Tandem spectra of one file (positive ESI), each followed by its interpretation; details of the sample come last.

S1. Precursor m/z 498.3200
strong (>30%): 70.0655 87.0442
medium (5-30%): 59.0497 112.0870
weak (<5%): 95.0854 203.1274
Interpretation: Low-mass fragments fit 112.0870 C5H10N3+, 87.0442 C4H7O2+, 70.0655 C4H8N+, 59.0497 C3H7O+. RT = 6.3 min

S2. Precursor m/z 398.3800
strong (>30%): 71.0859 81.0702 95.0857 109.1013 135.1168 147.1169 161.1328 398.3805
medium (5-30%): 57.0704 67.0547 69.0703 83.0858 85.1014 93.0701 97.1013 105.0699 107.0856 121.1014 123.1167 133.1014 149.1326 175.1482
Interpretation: Ion formula probably C28H48N+. RT = 6.2 min.
Peaks: 398.3805: C28H48N+ precursor; 175.1482: C13H19+; 161.1328: C12H17+; 149.1326: C11H17+; 147.1169: C11H15+; 135.1168: C10H15+; 123.1167: C9H15+; 109.1013: C8H13+; 107.0856: C8H11+; 105.0699: C8H9+; 97.1013: C7H13+; 95.0857: C7H11+; 93.0701: C7H9+; 85.1014: C6H13+; 83.0858: C6H11+; 81.0702: C6H9+; 71.0859: C5H11+; 69.0703: C5H9+; 67.0547: C5H7+; 57.0704: C4H9+

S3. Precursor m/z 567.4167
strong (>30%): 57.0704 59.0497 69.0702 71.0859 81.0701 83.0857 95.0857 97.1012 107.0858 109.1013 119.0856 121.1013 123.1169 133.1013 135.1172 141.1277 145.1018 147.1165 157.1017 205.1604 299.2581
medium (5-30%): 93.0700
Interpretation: Ion formula probably C40H55O2+. The call may need more than this one scan. RT = 6.9 min.
Peaks: 157.1017: C12H13+; 147.1165: C11H15+; 145.1018: C11H13+; 141.1277: C9H17O+; 135.1172: C10H15+; 123.1169: C9H15+; 119.0856: C9H11+; 109.1013: C8H13+; 107.0858: C8H11+; 97.1012: C7H13+; 95.0857: C7H11+; 93.0700: C7H9+; 83.0857: C6H11+; 81.0701: C6H9+; 71.0859: C5H11+; 69.0702: C5H9+; 59.0497: C3H7O+; 57.0704: C4H9+

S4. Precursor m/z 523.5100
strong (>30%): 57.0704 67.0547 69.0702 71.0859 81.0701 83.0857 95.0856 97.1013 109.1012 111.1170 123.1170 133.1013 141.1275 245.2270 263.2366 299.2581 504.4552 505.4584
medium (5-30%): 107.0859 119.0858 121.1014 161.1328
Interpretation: Low-mass fragments fit 161.1328 C12H17+, 141.1275 C9H17O+, 123.1170 C9H15+, 119.0858 C9H11+, 111.1170 C8H15+, 109.1012 C8H13+, 107.0859 C8H11+, 97.1013 C7H13+, 95.0856 C7H11+, 83.0857 C6H11+, 81.0701 C6H9+, 71.0859 C5H11+, 69.0702 C5H9+, 67.0547 C5H7+, 57.0704 C4H9+. RT = 6.8 min

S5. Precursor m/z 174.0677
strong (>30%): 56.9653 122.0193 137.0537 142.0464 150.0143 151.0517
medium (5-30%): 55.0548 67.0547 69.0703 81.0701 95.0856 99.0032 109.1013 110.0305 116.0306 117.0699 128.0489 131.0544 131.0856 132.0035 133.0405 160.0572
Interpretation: Low-mass fragments fit 117.0699 C9H9+, 109.1013 C8H13+, 95.0856 C7H11+, 81.0701 C6H9+, 69.0703 C5H9+, 67.0547 C5H7+, 55.0548 C4H7+. RT = 3.4 min

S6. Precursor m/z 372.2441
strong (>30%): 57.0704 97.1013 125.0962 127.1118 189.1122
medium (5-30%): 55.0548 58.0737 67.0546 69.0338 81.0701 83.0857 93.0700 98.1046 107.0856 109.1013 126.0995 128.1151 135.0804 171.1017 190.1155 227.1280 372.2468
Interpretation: Low-mass fragments fit 109.1013 C8H13+, 107.0856 C8H11+, 97.1013 C7H13+, 93.0700 C7H9+, 83.0857 C6H11+, 81.0701 C6H9+, 69.0338 C4H5O+, 67.0546 C5H7+, 57.0704 C4H9+, 55.0548 C4H7+. RT = 5.0 min

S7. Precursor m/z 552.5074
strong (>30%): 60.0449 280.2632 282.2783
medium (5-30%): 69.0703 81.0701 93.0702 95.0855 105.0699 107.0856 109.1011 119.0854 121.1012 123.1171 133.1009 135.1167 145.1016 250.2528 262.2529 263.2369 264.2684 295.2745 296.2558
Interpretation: Low-mass fragments fit 145.1016 C11H13+, 135.1167 C10H15+, 123.1171 C9H15+, 119.0854 C9H11+, 109.1011 C8H13+, 107.0856 C8H11+, 105.0699 C8H9+, 95.0855 C7H11+, 93.0702 C7H9+, 81.0701 C6H9+, 69.0703 C5H9+, 60.0449 C2H6NO+. RT = 6.4 min

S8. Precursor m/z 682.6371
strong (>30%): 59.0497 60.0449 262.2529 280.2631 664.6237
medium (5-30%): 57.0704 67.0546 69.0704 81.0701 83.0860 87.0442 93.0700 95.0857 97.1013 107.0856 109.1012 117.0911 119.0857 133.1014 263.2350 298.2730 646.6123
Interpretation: Ion formula probably C42H84NO5+. A better scan would help confirm this. RT = 7.6 min.
Peaks: 664.6237: C42H82NO4+ loss of H2O; 646.6123: C42H80NO3+ loss of 2 H2O; 298.2730: C18H36NO2+; 280.2631: C18H34NO+; 262.2529: C18H32N+; 119.0857: C9H11+; 117.0911: C6H13O2+; 109.1012: C8H13+; 107.0856: C8H11+; 97.1013: C7H13+; 95.0857: C7H11+; 93.0700: C7H9+; 87.0442: C4H7O2+; 83.0860: C6H11+; 81.0701: C6H9+; 69.0704: C5H9+; 67.0546: C5H7+; 60.0449: C2H6NO+; 59.0497: C3H7O+; 57.0704: C4H9+

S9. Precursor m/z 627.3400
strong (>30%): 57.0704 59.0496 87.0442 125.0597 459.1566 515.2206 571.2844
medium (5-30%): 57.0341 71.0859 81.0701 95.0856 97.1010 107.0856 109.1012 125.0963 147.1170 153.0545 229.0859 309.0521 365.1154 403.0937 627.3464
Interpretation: Low-mass fragments fit 147.1170 C11H15+, 109.1012 C8H13+, 107.0856 C8H11+, 97.1010 C7H13+, 95.0856 C7H11+, 87.0442 C4H7O2+, 81.0701 C6H9+, 71.0859 C5H11+, 59.0496 C3H7O+, 57.0704 C4H9+, 57.0341 C3H5O+. RT = 5.9 min

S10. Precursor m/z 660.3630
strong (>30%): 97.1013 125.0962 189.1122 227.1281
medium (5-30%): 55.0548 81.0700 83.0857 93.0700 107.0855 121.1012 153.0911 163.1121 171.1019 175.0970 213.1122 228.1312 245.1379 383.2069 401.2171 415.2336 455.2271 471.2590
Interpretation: Low-mass fragments fit 171.1019 C9H15O3+, 163.1121 C11H15O+, 107.0855 C8H11+, 97.1013 C7H13+, 93.0700 C7H9+, 83.0857 C6H11+, 81.0700 C6H9+, 55.0548 C4H7+. RT = 4.8 min

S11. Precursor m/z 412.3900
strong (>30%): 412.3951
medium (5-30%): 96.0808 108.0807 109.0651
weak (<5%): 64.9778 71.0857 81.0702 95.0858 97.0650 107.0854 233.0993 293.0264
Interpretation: Ranked ion formulas (unconfirmed): C24H50N3O2+ (84% of fragment height). If right, neutral C24H49N3O2, [M+H]+. Under C24H50N3O2+: assigned ions: 109.0651 C7H9O+, 108.0807 C7H10N+, 107.0854 C8H11+, 97.0650 C6H9O+, 96.0808 C6H10N+, 95.0858 C7H11+, 81.0702 C6H9+, 71.0857 C5H11+. RT = 7.6 min

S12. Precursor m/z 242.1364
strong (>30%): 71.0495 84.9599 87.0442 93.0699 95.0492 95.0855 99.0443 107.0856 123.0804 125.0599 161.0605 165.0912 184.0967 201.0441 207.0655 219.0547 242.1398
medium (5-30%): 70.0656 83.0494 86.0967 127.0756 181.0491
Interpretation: Ion formula C10H21NNaO4+; adduct and structure open. Another ion of the same compound would help confirm this. RT = 0.7 min.
Peaks: 165.0912: C10H13O2+ loss of H8NNaO2; 127.0756: C7H11O2+; 125.0599: C7H9O2+; 107.0856: C8H11+; 99.0443: C5H7O2+; 95.0855: C7H11+; 95.0492: C6H7O+; 93.0699: C7H9+; 87.0442: C4H7O2+; 86.0967: C5H12N+; 83.0494: C5H7O+; 71.0495: C4H7O+; 70.0656: C4H8N+

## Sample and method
Sample origin: Homo sapiens
Acquired on: Q Exactive
Method: C18 positive ESI, Q Exactive
Extract: ethanol-water (9:1)
Clinical group: healthy
Material: anal region
Study: Amerindians UrbanizationGradient
Keywords: feces, urine, skin, urban
